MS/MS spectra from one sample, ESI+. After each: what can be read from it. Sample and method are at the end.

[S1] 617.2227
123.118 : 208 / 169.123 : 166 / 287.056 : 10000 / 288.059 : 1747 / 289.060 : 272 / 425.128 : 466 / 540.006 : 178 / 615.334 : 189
Tentative composition C31H37O13+. Retention 5.0 min.
Peaks:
425.128: C23H21O8+
287.056: C15H11O6+

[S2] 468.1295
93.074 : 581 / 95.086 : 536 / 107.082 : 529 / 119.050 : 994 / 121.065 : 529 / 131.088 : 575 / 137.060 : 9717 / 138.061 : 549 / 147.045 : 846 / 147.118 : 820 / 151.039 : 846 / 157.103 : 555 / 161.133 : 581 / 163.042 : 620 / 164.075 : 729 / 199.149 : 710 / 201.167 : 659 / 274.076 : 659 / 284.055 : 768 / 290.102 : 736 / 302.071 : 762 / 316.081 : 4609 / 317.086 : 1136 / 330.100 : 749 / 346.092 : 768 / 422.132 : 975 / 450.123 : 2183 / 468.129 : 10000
Fragments with one fitting formula: 161.133 C12H17+, 157.103 C12H13+, 147.118 C11H15+, 107.082 C3H11N2O2+, 95.086 C7H11+. Candidate ion formulas, none certain: C16H26N3O11S+ 0.16; C19H27NNaO9S+ 0.10. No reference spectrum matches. Retention 4.8 min.

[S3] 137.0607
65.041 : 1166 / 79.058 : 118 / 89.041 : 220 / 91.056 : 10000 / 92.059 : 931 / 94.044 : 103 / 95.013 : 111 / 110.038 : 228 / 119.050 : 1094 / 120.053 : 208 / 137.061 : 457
Tentative composition C8H9O2+. Possibly formed in the source. Retention 5.1 min.
Peaks:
137.061: C8H9O2+ (precursor)
119.050: C8H7O+ (loss of H2O)
91.056: C7H7+ (loss of CH2O2)

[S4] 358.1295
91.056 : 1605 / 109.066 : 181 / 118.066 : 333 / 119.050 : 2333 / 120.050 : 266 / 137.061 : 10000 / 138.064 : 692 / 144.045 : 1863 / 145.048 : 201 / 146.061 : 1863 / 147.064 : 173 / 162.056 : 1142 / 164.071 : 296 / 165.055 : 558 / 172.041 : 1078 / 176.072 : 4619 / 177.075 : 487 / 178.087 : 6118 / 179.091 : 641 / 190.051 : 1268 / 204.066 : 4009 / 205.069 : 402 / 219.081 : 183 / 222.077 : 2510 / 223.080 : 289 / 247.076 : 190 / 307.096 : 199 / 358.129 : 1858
Tentative composition C19H20NO6+. Retention 4.7 min.
Peaks:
358.129: C19H20NO6+ (precursor)
222.077: C11H12NO4+
204.066: C11H10NO3+
190.051: C10H8NO3+
178.087: C10H12NO2+
176.072: C10H10NO2+
172.041: C10H6NO2+
165.055: C9H9O3+
162.056: C9H8NO2+
146.061: C9H8NO+
144.045: C9H6NO+
137.061: C8H9O2+
119.050: C8H7O+
91.056: C7H7+
Candidates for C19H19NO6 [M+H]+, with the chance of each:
COc1cc2c(cc1O)C1Cc3cc(O)c(OC)c(O)c3C(=O)N1CC2 (23%)
other (77%)

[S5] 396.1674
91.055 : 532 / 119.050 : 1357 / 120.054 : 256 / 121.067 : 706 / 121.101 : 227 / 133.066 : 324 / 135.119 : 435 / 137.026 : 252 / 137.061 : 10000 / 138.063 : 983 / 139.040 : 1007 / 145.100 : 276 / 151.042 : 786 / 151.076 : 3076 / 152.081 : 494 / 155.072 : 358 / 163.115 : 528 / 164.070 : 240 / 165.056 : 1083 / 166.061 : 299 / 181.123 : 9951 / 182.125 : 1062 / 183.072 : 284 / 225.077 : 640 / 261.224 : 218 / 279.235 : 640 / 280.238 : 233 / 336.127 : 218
Tentative composition C20H22N5O4+. Retention 5.1 min.
Peaks:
181.123: C11H17O2+
165.056: C9H9O3+
151.076: C9H11O2+
139.040: C7H7O3+
137.061: C8H9O2+
135.119: C10H15+
119.050: C8H7O+
91.055: C7H7+

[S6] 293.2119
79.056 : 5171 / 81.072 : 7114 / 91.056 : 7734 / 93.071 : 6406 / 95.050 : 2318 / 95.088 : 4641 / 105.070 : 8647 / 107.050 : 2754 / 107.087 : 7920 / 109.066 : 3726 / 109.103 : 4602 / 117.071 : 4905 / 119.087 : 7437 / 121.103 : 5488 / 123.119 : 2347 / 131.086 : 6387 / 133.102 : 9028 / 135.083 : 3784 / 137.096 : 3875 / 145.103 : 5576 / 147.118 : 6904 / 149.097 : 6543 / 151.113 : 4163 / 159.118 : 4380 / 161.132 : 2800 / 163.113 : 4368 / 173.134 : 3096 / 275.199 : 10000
C18H29O3+; most likely C18H28O3 as [M+H]+. No structure assigned. Retention 5.0 min.
Peaks:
173.134: C13H17+
163.113: C11H15O+
159.118: C12H15+
151.113: C10H15O+
149.097: C10H13O+
147.118: C11H15+
145.103: C11H13+
137.096: C9H13O+
133.102: C10H13+
131.086: C10H11+
119.087: C9H11+
117.071: C9H9+
109.103: C8H13+
109.066: C7H9O+
107.087: C8H11+
107.050: C7H7O+
105.070: C8H9+
95.050: C6H7O+
93.071: C7H9+
91.056: C7H7+
Candidates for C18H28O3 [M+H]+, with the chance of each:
10-OPDA, CCC=CCC1C=CC(=O)C1CCCCCCCC(=O)O (5%)
8-[3-oxo-2-[(E)-pent-2-enyl]cyclopenten-1-yl]octanoic acid, CCC=CCC1=C(CCCCCCCC(=O)O)CCC1=O (5%)
other (90%)

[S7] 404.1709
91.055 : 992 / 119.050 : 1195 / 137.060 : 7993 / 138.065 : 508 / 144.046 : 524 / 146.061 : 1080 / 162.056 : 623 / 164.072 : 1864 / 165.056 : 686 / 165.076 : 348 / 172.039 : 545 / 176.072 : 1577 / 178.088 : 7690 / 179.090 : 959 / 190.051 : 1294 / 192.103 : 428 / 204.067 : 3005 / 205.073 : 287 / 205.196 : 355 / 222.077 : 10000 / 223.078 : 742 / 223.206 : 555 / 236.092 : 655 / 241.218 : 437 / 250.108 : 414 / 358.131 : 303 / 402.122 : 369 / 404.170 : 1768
Tentative composition C21H26NO7+. Retention 4.9 min.
Peaks:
404.170: C21H26NO7+ (precursor)
250.108: C13H16NO4+
236.092: C12H14NO4+
222.077: C11H12NO4+
204.067: C11H10NO3+
192.103: C11H14NO2+
190.051: C10H8NO3+
178.088: C10H12NO2+
176.072: C10H10NO2+
165.056: C9H9O3+
164.072: C9H10NO2+
162.056: C9H8NO2+
146.061: C9H8NO+
144.046: C9H6NO+
137.060: C8H9O2+
119.050: C8H7O+
91.055: C7H7+

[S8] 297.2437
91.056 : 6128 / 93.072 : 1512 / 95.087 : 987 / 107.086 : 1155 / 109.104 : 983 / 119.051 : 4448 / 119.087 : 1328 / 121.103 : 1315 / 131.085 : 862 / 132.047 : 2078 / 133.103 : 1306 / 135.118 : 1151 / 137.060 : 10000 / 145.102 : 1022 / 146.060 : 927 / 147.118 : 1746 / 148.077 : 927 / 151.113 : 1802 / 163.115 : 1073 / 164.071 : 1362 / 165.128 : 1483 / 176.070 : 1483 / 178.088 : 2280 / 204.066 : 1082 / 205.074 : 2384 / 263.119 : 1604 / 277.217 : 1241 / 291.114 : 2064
Tentative composition C18H33O3+. Retention 5.2 min.

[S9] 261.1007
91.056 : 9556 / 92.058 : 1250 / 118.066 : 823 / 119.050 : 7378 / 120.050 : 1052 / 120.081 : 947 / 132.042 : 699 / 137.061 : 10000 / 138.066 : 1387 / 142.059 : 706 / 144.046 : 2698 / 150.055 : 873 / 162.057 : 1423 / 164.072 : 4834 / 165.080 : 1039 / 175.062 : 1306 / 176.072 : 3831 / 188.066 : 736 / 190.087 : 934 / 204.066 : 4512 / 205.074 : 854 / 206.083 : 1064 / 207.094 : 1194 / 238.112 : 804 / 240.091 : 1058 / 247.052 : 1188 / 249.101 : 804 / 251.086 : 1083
Fragments with one fitting formula: 120.081 C8H10N+, 118.066 C8H8N+. No formula scored well. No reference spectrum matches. Retention 5.2 min.

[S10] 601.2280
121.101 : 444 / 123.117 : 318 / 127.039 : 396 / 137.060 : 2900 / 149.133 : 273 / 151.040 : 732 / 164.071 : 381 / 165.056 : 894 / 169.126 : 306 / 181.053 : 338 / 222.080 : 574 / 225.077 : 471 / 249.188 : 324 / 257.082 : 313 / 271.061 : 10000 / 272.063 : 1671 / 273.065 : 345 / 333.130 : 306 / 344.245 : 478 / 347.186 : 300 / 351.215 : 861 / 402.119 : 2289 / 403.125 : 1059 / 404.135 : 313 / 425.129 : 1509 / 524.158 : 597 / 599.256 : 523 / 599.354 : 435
Tentative composition C31H37O12+. Retention 5.2 min.
Peaks:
402.119: C17H22O11+•
271.061: C15H11O5+
225.077: C11H13O5+
165.056: C9H9O3+
151.040: C8H7O3+
137.060: C8H9O2+
121.101: C9H13+

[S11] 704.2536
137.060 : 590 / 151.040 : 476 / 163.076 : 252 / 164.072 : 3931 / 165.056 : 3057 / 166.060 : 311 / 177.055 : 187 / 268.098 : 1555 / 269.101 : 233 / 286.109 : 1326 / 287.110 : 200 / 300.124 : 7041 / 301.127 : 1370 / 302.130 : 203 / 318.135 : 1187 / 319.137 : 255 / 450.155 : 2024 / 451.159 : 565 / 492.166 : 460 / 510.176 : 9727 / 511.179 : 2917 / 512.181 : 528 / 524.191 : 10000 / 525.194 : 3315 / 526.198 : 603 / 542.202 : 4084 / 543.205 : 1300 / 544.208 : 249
Precursor loses C6H10O5 to 542.202, C6H12O6 to 524.191. Candidate ion formulas, none certain: C35H40F2NO12+ 0.81. If C35H40F2NO12+: fragment formulas: 510.176 C28H26F2NO6+, 450.155 C26H22F2NO4+, 318.135 C17H20NO5+, 300.124 C17H18NO4+, 286.109 C16H16NO4+, 268.098 C16H14NO3+, 165.056 C9H9O3+, 164.072 C9H10NO2+, 151.040 C8H7O3+, 137.060 C8H9O2+. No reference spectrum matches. Retention 4.8 min.

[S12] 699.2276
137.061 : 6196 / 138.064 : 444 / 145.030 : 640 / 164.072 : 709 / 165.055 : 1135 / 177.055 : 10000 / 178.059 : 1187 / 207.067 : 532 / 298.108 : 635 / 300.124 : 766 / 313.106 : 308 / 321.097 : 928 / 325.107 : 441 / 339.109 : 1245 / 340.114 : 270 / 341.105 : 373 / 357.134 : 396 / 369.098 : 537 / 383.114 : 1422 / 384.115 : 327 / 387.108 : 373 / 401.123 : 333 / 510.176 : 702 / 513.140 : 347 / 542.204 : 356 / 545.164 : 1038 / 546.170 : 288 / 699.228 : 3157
Tentative composition C32H39N6O8S2+. This scan alone may not settle the call. Retention 4.7 min.
Peaks:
699.228: C32H39N6O8S2+ (precursor)
177.055: C10H9O3+
164.072: C9H10NO2+
Candidates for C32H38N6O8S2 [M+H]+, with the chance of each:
CC1(C)SC(C(NC(=O)C(N)c2ccccc2)C(=O)NC(C(=O)NC2C(=O)N3C2SC(C)(C)C3C(=O)O)c2ccccc2)NC1C(=O)O (41%)
other (59%)

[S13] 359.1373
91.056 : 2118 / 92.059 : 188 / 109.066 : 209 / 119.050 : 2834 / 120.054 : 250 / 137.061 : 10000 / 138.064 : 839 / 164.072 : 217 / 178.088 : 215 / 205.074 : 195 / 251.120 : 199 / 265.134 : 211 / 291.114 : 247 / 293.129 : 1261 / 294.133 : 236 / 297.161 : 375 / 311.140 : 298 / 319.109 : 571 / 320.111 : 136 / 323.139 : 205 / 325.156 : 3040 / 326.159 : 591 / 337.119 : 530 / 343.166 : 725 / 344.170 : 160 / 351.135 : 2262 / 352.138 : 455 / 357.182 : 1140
[M+Na]+ of C20H20N2O3, probably COc1cc(C=CC(=O)NCCc2c[nH]c3ccccc23)ccc1O. Another ion of the same compound would help confirm this. Retention 5.2 min.
Peaks:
137.061: C8H9O2+
119.050: C8H7O+
91.056: C7H7+ benzyl/tropylium

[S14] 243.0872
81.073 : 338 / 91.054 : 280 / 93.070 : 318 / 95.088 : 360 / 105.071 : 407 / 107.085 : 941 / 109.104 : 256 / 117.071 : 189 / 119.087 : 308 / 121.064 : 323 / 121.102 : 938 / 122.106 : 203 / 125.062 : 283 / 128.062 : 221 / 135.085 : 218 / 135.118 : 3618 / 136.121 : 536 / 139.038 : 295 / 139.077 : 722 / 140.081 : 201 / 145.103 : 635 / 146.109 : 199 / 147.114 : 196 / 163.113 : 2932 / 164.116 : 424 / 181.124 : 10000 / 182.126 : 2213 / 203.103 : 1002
Tentative composition C11H15O6+. Another ion of the same compound would help confirm this. Some main peaks are unassigned, so the spectrum may be mixed. Retention 5.1 min.

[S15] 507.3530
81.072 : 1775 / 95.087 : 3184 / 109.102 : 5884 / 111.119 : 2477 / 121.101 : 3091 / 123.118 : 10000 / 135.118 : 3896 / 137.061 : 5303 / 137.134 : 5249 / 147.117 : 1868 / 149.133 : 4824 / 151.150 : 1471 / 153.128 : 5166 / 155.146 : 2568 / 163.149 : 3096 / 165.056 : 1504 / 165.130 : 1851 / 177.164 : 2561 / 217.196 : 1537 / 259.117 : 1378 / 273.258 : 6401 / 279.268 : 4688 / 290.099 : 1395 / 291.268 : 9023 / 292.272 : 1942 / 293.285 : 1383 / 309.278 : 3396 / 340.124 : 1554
Fragments with one fitting formula: 163.149 C12H19+, 149.133 C11H17+, 147.117 C11H15+, 137.134 C10H17+, 135.118 C10H15+, 123.118 C9H15+, 121.101 C9H13+, 109.102 C8H13+. No formula scored well. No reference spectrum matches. Retention 4.9 min.

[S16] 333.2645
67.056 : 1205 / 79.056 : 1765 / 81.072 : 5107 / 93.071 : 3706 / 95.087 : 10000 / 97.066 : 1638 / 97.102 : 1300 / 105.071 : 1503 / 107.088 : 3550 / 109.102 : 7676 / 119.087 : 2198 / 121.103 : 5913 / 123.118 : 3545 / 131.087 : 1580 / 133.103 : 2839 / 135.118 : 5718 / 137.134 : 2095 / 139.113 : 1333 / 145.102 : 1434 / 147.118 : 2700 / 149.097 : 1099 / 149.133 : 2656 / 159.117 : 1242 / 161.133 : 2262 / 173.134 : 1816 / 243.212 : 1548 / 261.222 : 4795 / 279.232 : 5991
C18H37O5+; most likely C18H36O5 as [M+H]+. No structure assigned. Class: Fatty Acyls. Retention 5.1 min.
Peaks:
279.232: C18H31O2+ (loss of 3 H2O)
261.222: C18H29O+ (loss of H8O4)
243.212: C18H27+ (loss of H10O5)
173.134: C13H17+
161.133: C12H17+
159.117: C12H15+
149.133: C11H17+
149.097: C10H13O+
147.118: C11H15+
145.102: C11H13+
139.113: C9H15O+
137.134: C10H17+
135.118: C10H15+
131.087: C10H11+
123.118: C9H15+
121.103: C9H13+
119.087: C9H11+
109.102: C8H13+
105.071: C8H9+
97.102: C7H13+
97.066: C6H9O+
93.071: C7H9+

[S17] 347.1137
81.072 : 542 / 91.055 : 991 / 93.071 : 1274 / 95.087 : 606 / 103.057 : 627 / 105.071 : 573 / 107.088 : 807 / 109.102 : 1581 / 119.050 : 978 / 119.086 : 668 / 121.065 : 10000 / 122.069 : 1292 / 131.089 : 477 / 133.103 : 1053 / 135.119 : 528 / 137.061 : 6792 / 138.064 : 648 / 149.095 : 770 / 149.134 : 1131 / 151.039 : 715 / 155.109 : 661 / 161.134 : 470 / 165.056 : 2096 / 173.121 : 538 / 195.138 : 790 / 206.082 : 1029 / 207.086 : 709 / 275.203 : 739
Tentative composition C18H19O7+. Retention 5.0 min.
Peaks:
165.056: C9H9O3+
151.039: C8H7O3+
137.061: C8H9O2+
135.119: C10H15+
121.065: C8H9O+
119.086: C9H11+
119.050: C8H7O+
109.102: C8H13+
105.071: C8H9+
95.087: C7H11+
93.071: C7H9+
91.055: C7H7+

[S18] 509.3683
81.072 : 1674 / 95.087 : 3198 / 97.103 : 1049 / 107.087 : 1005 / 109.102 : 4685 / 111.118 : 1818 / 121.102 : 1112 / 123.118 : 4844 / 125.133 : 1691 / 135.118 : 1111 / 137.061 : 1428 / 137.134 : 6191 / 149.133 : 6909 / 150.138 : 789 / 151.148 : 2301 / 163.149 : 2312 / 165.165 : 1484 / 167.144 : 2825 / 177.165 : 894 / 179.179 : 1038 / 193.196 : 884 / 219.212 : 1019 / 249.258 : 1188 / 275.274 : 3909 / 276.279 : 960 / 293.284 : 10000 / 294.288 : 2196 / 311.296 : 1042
Fragments with one fitting formula: 165.165 C12H21+, 163.149 C12H19+, 151.148 C11H19+, 149.133 C11H17+, 137.134 C10H17+, 135.118 C10H15+, 125.133 C9H17+, 123.118 C9H15+, 121.102 C9H13+, 111.118 C8H15+, 109.102 C8H13+, 107.087 C8H11+, 97.103 C7H13+, 95.087 C7H11+. Candidate ion formulas, none certain: C30H53O4S+ 0.11. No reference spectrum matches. Retention 4.8 min.

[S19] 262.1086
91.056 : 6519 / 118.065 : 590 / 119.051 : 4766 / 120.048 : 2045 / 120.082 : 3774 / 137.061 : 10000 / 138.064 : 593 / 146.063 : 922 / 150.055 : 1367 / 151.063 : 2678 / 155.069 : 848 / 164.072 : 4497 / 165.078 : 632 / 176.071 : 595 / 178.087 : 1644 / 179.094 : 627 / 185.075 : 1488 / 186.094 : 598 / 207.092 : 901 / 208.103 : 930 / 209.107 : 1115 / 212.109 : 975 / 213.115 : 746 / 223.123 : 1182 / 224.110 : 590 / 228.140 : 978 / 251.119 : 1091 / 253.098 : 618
Tentative composition C14H16NO4+. Retention 5.1 min.
Peaks:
178.087: C10H12NO2+ (loss of C4H4O2)
164.072: C9H10NO2+ (loss of C5H6O2)
151.063: C8H9NO2+•
150.055: C8H8NO2+
137.061: C8H9O2+
120.082: C8H10N+
119.051: C8H7O+
118.065: C8H8N+
91.056: C7H7+

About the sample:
Source given for the study: food metagenome
Acquired on: maXis
Sample: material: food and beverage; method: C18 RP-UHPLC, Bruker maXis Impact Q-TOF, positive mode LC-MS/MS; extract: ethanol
Project: Global Foodomics dataset 3500
Keywords: food
